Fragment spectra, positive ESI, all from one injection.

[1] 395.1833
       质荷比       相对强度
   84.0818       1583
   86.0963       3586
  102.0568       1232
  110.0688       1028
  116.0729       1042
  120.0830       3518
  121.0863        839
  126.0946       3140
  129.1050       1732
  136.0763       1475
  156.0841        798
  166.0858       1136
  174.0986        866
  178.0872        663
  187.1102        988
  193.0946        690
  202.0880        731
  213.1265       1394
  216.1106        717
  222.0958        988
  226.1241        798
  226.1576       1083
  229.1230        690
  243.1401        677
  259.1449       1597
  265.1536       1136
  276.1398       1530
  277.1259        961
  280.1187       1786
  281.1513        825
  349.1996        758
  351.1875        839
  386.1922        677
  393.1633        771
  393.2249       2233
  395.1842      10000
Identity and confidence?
Low-mass fragments fit 102.0568 C4H8NO2+, 86.0963 C5H12N+, 84.0818 C5H10N+. Formula: undetermined. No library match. Retention time: 152 s.

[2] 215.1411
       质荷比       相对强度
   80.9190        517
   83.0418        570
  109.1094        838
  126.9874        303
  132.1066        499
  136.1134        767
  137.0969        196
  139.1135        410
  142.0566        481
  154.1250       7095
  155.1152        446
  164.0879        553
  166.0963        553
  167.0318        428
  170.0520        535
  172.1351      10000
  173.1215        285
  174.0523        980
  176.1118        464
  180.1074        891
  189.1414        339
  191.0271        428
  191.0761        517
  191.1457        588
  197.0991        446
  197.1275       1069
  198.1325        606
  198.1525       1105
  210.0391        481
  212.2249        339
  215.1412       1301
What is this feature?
Ion C10H19N2O3+, likely [M+H]+ of C10H18N2O3; structure open. This scan alone may not settle the call. Retention time: 153 s.
Possible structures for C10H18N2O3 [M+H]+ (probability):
Dethiobiotin, CC1NC(=O)NC1CCCCCC(=O)O (32%)
2-[1-[(carbamoylamino)methyl]cyclohexyl]acetic acid, NC(=O)NCC1(CC(=O)O)CCCCC1 (13%)
none of these (55%)
Peak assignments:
136.1134 C9H14N+ loss of CH5NO3
139.1135 C9H15O+ loss of CH4N2O2
154.1250 C9H16NO+ loss of CH3NO2
172.1351 C9H18NO2+ loss of HNCO
215.1412 precursor

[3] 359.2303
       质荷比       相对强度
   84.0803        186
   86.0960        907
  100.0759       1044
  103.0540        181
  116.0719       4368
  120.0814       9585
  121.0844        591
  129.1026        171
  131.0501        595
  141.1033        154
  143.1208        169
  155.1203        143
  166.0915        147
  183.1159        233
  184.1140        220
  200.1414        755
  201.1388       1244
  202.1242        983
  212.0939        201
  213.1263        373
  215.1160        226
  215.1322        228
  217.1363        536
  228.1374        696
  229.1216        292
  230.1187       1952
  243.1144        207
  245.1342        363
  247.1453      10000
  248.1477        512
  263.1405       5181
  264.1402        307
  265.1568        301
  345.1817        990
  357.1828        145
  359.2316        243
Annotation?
Best ion formula, uncertain: C16H31N4O5+. Retention time: 153 s.
Peak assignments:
86.0960 C5H12N+
100.0759 C5H10NO+
116.0719 C5H10NO2+
120.0814 C8H10N+
131.0501 C9H7O+
200.1414 C9H18N3O2+
201.1388 C13H17N2+
202.1242 C13H16NO+
217.1363 C13H17N2O+
230.1187 C14H16NO2+
247.1453 C14H19N2O2+
263.1405 C14H19N2O3+ loss of C2H12N2O2
359.2316 precursor

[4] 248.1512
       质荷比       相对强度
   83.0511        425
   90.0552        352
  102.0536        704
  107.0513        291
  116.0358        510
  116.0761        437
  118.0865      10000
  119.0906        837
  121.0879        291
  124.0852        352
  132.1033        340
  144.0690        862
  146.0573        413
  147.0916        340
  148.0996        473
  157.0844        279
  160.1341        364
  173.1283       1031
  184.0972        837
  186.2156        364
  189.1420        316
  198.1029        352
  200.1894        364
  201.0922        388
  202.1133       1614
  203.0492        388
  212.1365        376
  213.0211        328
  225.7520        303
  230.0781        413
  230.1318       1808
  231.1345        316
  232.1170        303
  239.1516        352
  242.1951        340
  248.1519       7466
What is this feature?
Tentatively CCOC(=O)CCNC(=O)C(O)C(C)(C)CO (C11H21NO5, [M+H]+). Class: Carboxylic acids and derivatives. This scan alone may not settle the call. Retention time: 154 s.
Possible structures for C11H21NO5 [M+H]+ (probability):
CCOC(=O)CCNC(=O)C(O)C(C)(C)CO (70%)
none of these (30%)
Peak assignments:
83.0511 C5H7O+
116.0358 C4H6NO3+
118.0865 C5H12NO2+
184.0972 C9H14NO3+ loss of C2H8O2
248.1519 precursor

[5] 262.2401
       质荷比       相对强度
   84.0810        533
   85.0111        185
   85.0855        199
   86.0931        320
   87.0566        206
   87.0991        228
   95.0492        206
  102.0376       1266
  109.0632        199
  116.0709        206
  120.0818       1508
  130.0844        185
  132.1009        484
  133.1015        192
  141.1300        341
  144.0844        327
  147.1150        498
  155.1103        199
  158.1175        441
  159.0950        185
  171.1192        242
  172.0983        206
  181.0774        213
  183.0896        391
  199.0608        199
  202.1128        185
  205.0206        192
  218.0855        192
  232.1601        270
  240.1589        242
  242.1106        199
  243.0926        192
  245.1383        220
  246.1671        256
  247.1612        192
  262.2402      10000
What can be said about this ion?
Formula: undetermined. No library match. Retention time: 154 s.

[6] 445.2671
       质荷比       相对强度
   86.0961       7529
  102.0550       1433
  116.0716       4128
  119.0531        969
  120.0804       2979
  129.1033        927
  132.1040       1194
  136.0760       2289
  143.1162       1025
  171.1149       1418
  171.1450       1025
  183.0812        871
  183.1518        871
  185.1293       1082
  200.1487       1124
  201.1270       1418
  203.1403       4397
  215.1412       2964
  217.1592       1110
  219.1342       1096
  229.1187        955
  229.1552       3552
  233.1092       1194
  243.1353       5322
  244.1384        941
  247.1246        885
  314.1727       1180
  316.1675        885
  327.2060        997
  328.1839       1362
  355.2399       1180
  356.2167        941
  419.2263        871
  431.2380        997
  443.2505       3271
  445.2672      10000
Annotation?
Best ion formula, uncertain: C20H37N4O7+. This scan alone may not settle the call. Retention time: 154 s.
Peak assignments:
86.0961 C5H12N+
102.0550 C4H8NO2+
116.0716 C5H10NO2+
120.0804 C8H10N+
129.1033 C6H13N2O+
132.1040 C6H14NO2+
136.0760 C8H10NO+
171.1149 C8H15N2O2+
183.0812 C13H11O+
183.1518 C10H19N2O+
185.1293 C9H17N2O2+
203.1403 C9H19N2O3+
215.1412 C10H19N2O3+
217.1592 C15H21O+
219.1342 C9H19N2O4+
229.1187 C10H17N2O4+
229.1552 C11H21N2O3+
233.1092 C16H13N2+
243.1353 C11H19N2O4+
314.1727 C14H24N3O5+
316.1675 C17H22N3O3+
327.2060 C15H27N4O4+
356.2167 C17H30N3O5+ loss of C3H7NO2
445.2672 precursor

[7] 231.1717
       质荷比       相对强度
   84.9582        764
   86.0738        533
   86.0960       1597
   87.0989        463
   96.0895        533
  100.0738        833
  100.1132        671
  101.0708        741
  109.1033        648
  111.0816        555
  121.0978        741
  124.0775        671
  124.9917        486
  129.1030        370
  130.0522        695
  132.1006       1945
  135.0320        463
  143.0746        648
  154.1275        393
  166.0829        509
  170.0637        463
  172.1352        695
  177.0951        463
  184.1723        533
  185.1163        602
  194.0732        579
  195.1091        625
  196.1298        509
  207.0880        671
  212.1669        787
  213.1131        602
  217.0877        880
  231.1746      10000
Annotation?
Low-mass fragments fit 109.1033 C8H13+, 101.0708 C4H9N2O+, 100.1132 C6H14N+, 86.0960 C5H12N+. Formula: undetermined. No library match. Retention time: 156 s.

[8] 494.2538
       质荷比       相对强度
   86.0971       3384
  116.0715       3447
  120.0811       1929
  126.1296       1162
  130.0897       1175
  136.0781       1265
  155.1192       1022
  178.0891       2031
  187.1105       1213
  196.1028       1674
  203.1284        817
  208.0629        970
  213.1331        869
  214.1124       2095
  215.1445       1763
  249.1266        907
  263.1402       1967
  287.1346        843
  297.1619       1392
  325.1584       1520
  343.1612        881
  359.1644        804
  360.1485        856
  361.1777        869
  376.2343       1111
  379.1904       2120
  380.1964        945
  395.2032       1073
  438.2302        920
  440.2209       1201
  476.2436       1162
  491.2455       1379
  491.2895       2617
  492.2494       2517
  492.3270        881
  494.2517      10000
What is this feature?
Mass differences fit H2O to 476.2436, 3 H2O to 440.2209. Low-mass fragments fit 126.1296 C8H16N+, 116.0715 C5H10NO2+, 86.0971 C5H12N+. Formula: undetermined. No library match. Retention time: 157 s.

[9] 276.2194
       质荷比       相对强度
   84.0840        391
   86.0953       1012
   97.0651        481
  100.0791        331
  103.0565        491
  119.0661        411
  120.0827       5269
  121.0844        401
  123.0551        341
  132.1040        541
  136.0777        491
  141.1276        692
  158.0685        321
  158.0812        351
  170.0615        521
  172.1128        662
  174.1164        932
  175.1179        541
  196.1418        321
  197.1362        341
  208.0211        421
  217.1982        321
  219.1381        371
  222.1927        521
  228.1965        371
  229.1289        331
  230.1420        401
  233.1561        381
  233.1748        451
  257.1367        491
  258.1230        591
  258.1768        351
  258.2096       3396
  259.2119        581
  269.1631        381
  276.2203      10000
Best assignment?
Best ion formula, uncertain: C14H30NO4+. Another ion of the same compound would help confirm this. Retention time: 157 s.
Peak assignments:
86.0953 C5H12N+
97.0651 C6H9O+
120.0827 C8H10N+
132.1040 C6H14NO2+
136.0777 C8H10NO+
141.1276 C9H17O+
228.1965 C13H26NO2+ loss of CH4O2
233.1748 C12H25O4+ loss of C2H5N
258.2096 C14H28NO3+ loss of H2O
276.2203 precursor

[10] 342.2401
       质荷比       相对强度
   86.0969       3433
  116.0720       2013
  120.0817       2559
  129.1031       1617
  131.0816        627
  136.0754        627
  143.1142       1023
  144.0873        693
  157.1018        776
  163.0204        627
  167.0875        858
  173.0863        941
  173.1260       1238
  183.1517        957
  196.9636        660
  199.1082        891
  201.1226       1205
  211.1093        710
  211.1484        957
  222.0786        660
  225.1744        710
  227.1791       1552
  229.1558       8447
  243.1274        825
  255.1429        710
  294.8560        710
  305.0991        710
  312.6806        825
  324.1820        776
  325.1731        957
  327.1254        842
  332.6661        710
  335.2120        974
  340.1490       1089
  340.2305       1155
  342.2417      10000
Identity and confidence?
Ion C17H32N3O4+, likely [M+H]+ of C17H31N3O4; structure open. Retention time: 157 s.
Possible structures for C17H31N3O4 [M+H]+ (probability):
diprotin A, CCC(C)C(N)C(=O)N1CCCC1C(=O)NC(C(=O)O)C(C)CC (15%)
Ile-Ile-Pro, CCC(C)C(N)C(=O)NC(C(=O)N1CCCC1C(=O)O)C(C)CC (14%)
Leu-Ile-Pro, CCC(C)C(NC(=O)C(N)CC(C)C)C(=O)N1CCCC1C(=O)O (5%)
Leu-Pro-Ile, CCC(C)C(NC(=O)C1CCCN1C(=O)C(N)CC(C)C)C(=O)O (5%)
Ile-Leu-Pro, CCC(C)C(N)C(=O)NC(CC(C)C)C(=O)N1CCCC1C(=O)O (5%)
none of these (56%)
Peak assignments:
86.0969 C5H12N+
116.0720 C5H10NO2+
120.0817 C8H10N+
129.1031 C6H13N2O+
131.0816 C5H11N2O2+
136.0754 C8H10NO+
157.1018 C12H13+
167.0875 C13H11+
183.1517 C10H19N2O+
199.1082 C9H15N2O3+
201.1226 C9H17N2O3+
211.1093 C10H15N2O3+
211.1484 C16H19+
229.1558 C11H21N2O3+
342.2417 precursor

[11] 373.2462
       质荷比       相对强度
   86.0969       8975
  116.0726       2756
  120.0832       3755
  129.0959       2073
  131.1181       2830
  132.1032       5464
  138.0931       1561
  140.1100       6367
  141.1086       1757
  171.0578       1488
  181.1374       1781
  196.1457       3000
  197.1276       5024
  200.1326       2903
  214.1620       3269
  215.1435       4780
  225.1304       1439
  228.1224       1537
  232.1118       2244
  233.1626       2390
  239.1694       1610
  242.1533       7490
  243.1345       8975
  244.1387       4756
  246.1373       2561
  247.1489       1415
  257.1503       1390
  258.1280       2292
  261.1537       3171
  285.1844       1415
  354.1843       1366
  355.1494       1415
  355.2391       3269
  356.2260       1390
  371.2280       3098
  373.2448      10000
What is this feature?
Ion C17H33N4O5+, likely [M+H]+ of C17H32N4O5; structure open. Class: Polypeptides. This scan alone may not settle the call. Retention time: 158 s.
Peak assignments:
86.0969 C5H12N+
116.0726 C5H10NO2+
131.1181 C6H15N2O+
132.1032 C6H14NO2+
138.0931 C8H12NO+
171.0578 C10H7N2O+
196.1457 C10H18N3O+
197.1276 C10H17N2O2+
214.1620 C15H20N+
215.1435 C15H19O+
233.1626 C9H21N4O3+
243.1345 C11H19N2O4+
257.1503 C12H21N2O4+
285.1844 C14H25N2O4+ loss of C3H8N2O
355.2391 C17H31N4O4+ loss of H2O
373.2448 precursor

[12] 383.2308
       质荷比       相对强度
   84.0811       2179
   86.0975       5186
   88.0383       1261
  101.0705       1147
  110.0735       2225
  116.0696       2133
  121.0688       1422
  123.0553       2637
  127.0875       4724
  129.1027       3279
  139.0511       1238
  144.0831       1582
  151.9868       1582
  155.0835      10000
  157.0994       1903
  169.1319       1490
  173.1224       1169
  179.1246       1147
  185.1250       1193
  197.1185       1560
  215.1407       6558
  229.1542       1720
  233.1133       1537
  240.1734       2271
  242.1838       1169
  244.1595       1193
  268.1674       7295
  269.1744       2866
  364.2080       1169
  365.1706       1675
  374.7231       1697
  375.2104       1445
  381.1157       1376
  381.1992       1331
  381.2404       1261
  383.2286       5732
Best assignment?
Ion C18H31N4O5+, likely [M+H]+ of C18H30N4O5; structure open. Class: Polypeptides. This scan alone may not settle the call. Retention time: 158 s.
Possible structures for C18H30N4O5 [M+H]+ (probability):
CCC(C)C(NC(=O)C1CCCN1C(=O)CN)C(=O)N1CCCC1C(=O)O (15%)
CC(C)CC(NC(=O)C1CCCN1C(=O)CN)C(=O)N1CCCC1C(=O)O (in silico) (4%)
none of these (81%)
Peak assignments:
84.0811 C5H10N+
86.0975 C5H12N+
101.0705 C4H9N2O+
123.0553 C6H7N2O+
127.0875 C6H11N2O+
129.1027 C6H13N2O+
139.0511 C6H7N2O2+
144.0831 C10H10N+
155.0835 C7H11N2O2+
157.0994 C7H13N2O2+
197.1185 C11H17O3+
215.1407 C10H19N2O3+
229.1542 C11H21N2O3+
233.1133 C9H17N2O5+
268.1674 C13H22N3O3+
383.2286 precursor

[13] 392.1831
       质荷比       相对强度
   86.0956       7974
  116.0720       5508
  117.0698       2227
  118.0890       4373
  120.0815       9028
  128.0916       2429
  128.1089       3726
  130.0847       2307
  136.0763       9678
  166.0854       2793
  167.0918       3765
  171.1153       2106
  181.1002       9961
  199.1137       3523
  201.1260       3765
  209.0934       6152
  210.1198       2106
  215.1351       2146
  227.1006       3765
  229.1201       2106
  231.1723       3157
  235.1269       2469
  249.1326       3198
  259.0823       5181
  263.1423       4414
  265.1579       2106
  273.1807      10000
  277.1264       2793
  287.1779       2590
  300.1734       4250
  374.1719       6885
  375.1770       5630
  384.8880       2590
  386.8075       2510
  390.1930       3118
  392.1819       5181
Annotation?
Ion C19H26N3O6+, likely [M+H]+ of C19H25N3O6; structure open. This scan alone may not settle the call. Retention time: 158 s.
Peak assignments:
86.0956 C5H12N+
116.0720 C5H10NO2+
117.0698 C9H9+
120.0815 C8H10N+
128.1089 C7H14NO+
136.0763 C8H10NO+
167.0918 C6H15O5+
171.1153 C8H15N2O2+
199.1137 C14H15O+
201.1260 C9H17N2O3+
209.0934 C10H13N2O3+
229.1201 C10H17N2O4+
263.1423 C14H19N2O3+
265.1579 C14H21N2O3+
287.1779 C17H23N2O2+
300.1734 C17H22N3O2+ loss of C2H4O4
374.1719 C19H24N3O5+ loss of H2O
392.1819 precursor

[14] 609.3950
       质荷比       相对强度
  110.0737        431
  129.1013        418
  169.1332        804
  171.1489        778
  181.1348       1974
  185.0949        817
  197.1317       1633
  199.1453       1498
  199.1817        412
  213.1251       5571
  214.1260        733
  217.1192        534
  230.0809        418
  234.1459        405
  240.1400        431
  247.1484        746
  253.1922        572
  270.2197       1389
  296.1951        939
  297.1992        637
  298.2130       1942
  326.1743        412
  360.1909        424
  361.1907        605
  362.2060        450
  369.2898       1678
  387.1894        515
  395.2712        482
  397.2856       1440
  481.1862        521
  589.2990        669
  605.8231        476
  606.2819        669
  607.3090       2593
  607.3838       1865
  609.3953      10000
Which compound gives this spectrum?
Ion C30H53N6O7+, likely [M+H]+ of C30H52N6O7; structure open. Retention time: 159 s.
Peak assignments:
181.1348 C10H17N2O+
197.1317 C15H17+
199.1453 C10H19N2O2+
199.1817 C11H23N2O+
213.1251 C10H17N2O3+
234.1459 C9H20N3O4+
240.1400 C16H18NO+
247.1484 C19H19+
253.1922 C14H25N2O2+
270.2197 C14H28N3O2+
296.1951 C10H26N5O5+
297.1992 C19H25N2O+
298.2130 C15H28N3O3+
361.1907 C18H25N4O4+
387.1894 C16H27N4O7+
395.2712 C20H35N4O4+
609.3953 precursor

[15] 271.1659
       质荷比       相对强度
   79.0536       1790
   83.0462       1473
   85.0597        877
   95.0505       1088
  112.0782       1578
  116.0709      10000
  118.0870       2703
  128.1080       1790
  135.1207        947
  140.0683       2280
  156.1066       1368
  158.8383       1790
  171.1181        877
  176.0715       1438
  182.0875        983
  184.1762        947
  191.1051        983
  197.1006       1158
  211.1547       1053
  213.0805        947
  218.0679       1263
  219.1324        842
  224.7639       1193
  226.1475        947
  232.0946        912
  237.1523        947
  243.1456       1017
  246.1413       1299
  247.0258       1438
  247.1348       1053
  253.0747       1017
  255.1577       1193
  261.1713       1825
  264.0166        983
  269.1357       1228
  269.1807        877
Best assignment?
Best ion formula, uncertain: C13H23N2O4+. This scan alone may not settle the call. Retention time: 160 s.

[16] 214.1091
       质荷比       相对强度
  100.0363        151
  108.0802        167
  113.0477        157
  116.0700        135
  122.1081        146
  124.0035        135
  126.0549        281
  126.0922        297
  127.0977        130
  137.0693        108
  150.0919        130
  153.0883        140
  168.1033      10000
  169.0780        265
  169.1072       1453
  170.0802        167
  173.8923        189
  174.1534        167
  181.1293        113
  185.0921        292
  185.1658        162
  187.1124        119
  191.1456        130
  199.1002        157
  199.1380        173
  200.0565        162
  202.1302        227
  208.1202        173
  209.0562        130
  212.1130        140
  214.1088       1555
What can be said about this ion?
Ion C10H16NO4+, likely [M+H]+ of C10H15NO4; structure open. This scan alone may not settle the call. Retention time: 160 s.
Peak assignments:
168.1033 C9H14NO2+ loss of CH2O2
214.1088 precursor

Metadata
Sample origin: Mus musculus
Acquired on: maXis
Study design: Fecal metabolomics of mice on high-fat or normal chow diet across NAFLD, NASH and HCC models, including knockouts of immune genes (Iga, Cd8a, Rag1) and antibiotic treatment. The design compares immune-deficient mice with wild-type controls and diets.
Sample metadata: genotype: Cd8a knockout; method: reverse phase C18, ESI positive, maXis Impact HD; extract: ethanol-water (9:1); antibiotics: none; treatment: high-fat diet; time: 11 months; material: feces; health: NASH, HCC, CD8KO; strain: C57Bl/6
Dataset: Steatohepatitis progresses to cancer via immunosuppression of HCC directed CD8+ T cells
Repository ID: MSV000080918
